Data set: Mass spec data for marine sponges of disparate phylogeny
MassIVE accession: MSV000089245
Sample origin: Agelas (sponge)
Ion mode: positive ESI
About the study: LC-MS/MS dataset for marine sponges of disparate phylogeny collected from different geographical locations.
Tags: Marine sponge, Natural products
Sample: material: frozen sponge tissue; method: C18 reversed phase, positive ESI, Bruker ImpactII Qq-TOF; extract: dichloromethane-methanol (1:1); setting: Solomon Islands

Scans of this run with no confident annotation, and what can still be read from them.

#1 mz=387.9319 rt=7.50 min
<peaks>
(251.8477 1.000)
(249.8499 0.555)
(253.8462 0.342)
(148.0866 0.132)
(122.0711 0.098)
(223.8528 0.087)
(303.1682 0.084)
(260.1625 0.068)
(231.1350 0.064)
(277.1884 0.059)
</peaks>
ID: Low-mass fragments fit 148.0866 C8H10N3+, 122.0711 C6H8N3+. Formula: undetermined. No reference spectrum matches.

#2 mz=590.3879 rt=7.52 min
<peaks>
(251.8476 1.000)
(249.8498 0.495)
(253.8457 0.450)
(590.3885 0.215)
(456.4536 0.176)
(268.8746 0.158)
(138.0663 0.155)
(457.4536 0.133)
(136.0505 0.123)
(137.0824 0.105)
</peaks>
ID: Formula: undetermined. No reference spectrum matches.

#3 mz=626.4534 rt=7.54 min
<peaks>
(626.4531 1.000) precursor
(608.4424 0.161) C37H58N3O4+
(609.4464 0.064)
(251.8477 0.041)
(253.8458 0.024)
(623.0332 0.023)
(590.4323 0.020) C37H56N3O3+
(249.8499 0.019)
(279.2430 0.016) C17H31N2O+
(610.4482 0.013)
</peaks>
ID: Tentative composition C37H60N3O5+. (p = 0.67)

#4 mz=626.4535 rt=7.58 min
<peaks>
(626.4531 1.000) precursor
(608.4428 0.189) C37H58N3O4+
(609.4460 0.079)
(251.8478 0.056)
(623.0323 0.027)
(253.8461 0.026)
(249.8503 0.025)
(590.4327 0.023) C37H56N3O3+
(98.0967 0.017) C6H12N+
(610.4506 0.016)
</peaks>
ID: Tentative composition C37H60N3O5+. (p = 0.67)

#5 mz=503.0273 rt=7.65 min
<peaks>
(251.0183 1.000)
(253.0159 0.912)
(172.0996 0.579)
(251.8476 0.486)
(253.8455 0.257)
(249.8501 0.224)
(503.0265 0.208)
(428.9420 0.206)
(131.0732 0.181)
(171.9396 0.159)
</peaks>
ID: Formula: undetermined. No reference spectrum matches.

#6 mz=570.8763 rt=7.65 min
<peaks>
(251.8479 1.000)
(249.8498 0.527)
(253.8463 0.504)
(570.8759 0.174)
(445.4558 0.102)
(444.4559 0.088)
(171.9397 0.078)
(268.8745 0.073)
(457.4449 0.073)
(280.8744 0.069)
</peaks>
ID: Reads as inorganic or metal-containing ion. (p = 0.80)

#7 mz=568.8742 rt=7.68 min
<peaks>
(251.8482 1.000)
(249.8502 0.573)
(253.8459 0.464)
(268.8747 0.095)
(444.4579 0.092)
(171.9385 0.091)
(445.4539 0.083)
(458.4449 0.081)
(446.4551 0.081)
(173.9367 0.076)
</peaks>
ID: Reads as inorganic or metal-containing ion. (p = 0.80)

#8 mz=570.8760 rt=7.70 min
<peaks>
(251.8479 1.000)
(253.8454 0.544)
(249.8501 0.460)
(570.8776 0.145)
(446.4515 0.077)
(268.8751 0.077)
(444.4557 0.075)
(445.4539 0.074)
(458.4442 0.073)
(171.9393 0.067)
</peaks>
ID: Reads as inorganic or metal-containing ion. (p = 0.80)

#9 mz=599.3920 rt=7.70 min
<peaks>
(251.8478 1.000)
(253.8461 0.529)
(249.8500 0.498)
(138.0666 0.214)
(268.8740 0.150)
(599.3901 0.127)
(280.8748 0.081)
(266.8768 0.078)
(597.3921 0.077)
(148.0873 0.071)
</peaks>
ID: The ion is C36H55O7+. This scan alone may not settle the call. Some main peaks are unassigned, so the spectrum may be mixed.

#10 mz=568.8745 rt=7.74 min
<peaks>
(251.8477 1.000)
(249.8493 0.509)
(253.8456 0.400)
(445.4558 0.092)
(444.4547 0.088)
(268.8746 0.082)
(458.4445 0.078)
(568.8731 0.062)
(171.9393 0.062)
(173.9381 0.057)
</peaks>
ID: Reads as inorganic or metal-containing ion. (p = 0.80)

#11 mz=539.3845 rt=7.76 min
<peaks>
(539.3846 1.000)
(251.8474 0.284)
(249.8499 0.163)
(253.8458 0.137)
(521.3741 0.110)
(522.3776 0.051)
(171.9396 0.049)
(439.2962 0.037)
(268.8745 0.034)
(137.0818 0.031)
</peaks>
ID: Tentative composition C33H51N2O4+. This scan alone may not settle the call.

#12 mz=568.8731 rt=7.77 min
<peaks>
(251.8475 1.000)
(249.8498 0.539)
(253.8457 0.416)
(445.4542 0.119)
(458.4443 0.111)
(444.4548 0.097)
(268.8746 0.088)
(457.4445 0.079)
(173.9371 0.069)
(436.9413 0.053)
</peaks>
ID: Reads as inorganic or metal-containing ion. (p = 0.80)

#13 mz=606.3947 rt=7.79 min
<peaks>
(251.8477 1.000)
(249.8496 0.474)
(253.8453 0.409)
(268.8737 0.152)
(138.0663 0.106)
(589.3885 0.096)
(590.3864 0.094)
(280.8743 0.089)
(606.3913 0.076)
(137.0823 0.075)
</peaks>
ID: Formula: undetermined. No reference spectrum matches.

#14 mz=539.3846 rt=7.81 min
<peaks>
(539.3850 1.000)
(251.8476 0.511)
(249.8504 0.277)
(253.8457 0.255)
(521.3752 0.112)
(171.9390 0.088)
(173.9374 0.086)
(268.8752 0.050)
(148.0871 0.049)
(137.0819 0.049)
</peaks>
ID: Tentative composition C33H51N2O4+. This scan alone may not settle the call.

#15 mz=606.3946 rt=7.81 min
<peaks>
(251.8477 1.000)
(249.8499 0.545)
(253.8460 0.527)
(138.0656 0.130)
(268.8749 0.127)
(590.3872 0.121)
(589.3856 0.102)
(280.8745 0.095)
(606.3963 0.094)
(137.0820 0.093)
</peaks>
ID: Low-mass fragments fit 138.0656 C6H8N3O+, 137.0820 C6H9N4+. Formula: undetermined. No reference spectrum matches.

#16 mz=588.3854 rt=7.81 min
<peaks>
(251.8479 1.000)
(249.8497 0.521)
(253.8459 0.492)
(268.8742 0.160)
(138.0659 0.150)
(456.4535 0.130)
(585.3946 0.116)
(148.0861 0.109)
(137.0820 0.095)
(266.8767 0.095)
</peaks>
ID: Low-mass fragments fit 148.0861 C8H10N3+, 138.0659 C6H8N3O+, 137.0820 C6H9N4+. Formula: undetermined. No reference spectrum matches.

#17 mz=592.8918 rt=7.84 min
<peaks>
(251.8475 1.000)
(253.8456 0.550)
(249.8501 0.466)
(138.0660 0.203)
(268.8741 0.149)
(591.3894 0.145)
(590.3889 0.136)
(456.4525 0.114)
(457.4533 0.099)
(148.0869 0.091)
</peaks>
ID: Low-mass fragments fit 138.0660 C6H8N3O+. Formula: undetermined. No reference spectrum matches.

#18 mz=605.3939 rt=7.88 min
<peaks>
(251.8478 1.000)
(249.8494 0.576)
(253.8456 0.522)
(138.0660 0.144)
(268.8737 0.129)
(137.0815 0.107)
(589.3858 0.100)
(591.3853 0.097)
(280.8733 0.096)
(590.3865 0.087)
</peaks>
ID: Low-mass fragments fit 138.0660 C6H8N3O+. Formula: undetermined. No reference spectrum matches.

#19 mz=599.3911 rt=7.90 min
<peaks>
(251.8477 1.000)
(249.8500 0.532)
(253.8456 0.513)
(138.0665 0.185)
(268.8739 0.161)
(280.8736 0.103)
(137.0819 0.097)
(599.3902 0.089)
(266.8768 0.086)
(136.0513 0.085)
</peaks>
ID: Low-mass fragments fit 137.0819 C6H9N4+. Formula: undetermined. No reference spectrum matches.

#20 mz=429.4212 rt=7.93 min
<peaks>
(429.4201 1.000) precursor
(140.1435 0.441) C9H18N+
(72.0812 0.194) C4H10N+
(251.8476 0.088)
(253.8462 0.086)
(249.8490 0.065)
(109.1010 0.059) C8H13+
(107.0855 0.056) C8H11+
(81.0702 0.054) C6H9+
(344.3322 0.051) C24H42N+
</peaks>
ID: [M+H]+ of C29H52N2; a weak lead is CC(C)=CCNCCCCN(CC=C(C)C)CC1C(C)=CCC2C(C)(C)CCCC12C or something close to it. (p = 0.52).
Ranked candidates for C29H52N2 [M+H]+: CC(C)=CCNCCCCN(CC=C(C)C)CC1C(C)=CCC2C(C)(C)CCCC12C, p=0.44; other, p=0.56

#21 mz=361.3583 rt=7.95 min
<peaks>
(361.3575 1.000) precursor
(72.0811 0.133) C4H10N+
(81.0703 0.104) C6H9+
(109.1013 0.096) C8H13+
(95.0856 0.081) C7H11+
(93.0701 0.077) C7H9+
(149.1326 0.075) C11H17+
(107.0853 0.071) C8H11+
(135.1172 0.070) C10H15+
(123.1166 0.056) C9H15+
</peaks>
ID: C24H45N2+; most likely C24H44N2 as [M+H]+. No structure assigned. (p = 0.88)

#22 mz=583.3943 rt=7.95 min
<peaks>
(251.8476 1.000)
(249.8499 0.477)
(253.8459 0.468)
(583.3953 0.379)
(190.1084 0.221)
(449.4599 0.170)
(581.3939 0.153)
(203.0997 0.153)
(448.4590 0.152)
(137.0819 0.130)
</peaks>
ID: Low-mass fragments fit 137.0819 C6H9N4+. Formula: undetermined. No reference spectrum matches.

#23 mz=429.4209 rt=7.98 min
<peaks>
(429.4197 1.000) precursor
(140.1433 0.401) C9H18N+
(72.0811 0.213) C4H10N+
(251.8475 0.085)
(81.0699 0.064) C6H9+
(149.1319 0.058) C11H17+
(249.8493 0.051)
(344.3312 0.050) C24H42N+
(141.1461 0.042)
(95.0860 0.039) C7H11+
</peaks>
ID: [M+H]+ of C29H52N2; a weak lead is CC(C)=CCNCCCCN(CC=C(C)C)CC1C(C)=CCC2C(C)(C)CCCC12C or something close to it. (p = 0.53).
Ranked candidates for C29H52N2 [M+H]+: CC(C)=CCNCCCCN(CC=C(C)C)CC1C(C)=CCC2C(C)(C)CCCC12C, p=0.45; other, p=0.55

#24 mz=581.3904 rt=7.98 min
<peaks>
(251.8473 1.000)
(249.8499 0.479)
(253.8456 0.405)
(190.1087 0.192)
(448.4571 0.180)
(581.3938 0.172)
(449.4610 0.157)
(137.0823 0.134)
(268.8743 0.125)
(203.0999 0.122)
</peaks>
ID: Formula: undetermined. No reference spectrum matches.

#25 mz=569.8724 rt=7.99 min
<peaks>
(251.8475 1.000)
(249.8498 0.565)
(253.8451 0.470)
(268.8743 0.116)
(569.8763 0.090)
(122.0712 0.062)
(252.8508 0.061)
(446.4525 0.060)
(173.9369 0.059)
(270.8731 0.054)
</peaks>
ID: Reads as inorganic or metal-containing ion. (p = 0.80)

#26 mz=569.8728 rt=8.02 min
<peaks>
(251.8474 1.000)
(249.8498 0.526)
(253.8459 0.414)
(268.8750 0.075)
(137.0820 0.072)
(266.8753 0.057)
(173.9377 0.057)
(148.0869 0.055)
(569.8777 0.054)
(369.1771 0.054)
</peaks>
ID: Reads as inorganic or metal-containing ion. (p = 0.80)

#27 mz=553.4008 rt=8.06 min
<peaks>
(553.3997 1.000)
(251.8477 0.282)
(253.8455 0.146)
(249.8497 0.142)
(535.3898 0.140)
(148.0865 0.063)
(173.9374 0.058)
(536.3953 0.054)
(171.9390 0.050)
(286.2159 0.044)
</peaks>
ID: Mass differences fit H2O to 535.3898. Low-mass fragments fit 148.0865 C8H10N3+. Formula: undetermined. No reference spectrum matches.

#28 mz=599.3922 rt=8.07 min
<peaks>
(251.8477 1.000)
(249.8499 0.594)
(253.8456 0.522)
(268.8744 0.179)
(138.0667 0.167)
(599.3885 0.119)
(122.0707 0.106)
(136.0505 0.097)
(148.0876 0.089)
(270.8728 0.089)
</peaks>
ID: Tentative composition C36H55O7+. This scan alone may not settle the call. Some main peaks are unassigned, so the spectrum may be mixed.

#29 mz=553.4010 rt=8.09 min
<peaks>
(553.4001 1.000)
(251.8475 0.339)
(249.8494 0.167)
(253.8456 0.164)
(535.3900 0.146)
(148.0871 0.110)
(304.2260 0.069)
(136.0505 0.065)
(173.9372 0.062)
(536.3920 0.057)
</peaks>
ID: Tentative composition C34H53N2O4+. This scan alone may not settle the call.

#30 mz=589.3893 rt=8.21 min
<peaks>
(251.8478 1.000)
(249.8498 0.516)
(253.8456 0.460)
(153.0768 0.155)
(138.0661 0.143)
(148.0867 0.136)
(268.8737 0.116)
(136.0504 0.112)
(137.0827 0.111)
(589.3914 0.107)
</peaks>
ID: Low-mass fragments fit 153.0768 C6H9N4O+. Formula: undetermined. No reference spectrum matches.

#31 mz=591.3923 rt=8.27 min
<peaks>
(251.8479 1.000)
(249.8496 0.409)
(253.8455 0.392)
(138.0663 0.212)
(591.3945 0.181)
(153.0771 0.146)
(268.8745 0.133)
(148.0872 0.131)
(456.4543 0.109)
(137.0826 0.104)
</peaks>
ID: Formula: undetermined. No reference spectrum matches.

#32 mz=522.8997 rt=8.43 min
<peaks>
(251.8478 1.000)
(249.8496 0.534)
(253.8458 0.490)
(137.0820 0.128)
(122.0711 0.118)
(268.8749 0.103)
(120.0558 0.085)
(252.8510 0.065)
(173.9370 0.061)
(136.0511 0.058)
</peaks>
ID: Reads as inorganic or metal-containing ion. (p = 0.80)

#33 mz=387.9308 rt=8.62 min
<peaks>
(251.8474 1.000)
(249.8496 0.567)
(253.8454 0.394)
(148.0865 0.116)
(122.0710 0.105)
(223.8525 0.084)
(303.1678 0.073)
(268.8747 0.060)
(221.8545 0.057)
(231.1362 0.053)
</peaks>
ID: Low-mass fragments fit 148.0865 C8H10N3+, 122.0710 C6H8N3+. Formula: undetermined. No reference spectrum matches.

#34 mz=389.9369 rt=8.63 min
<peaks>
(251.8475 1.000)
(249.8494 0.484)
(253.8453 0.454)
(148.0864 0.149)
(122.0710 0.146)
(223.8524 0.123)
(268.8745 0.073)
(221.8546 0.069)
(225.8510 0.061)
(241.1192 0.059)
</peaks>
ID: Tentative composition C11H12Br2N5O+. The selected precursor is its M+2 isotope peak.
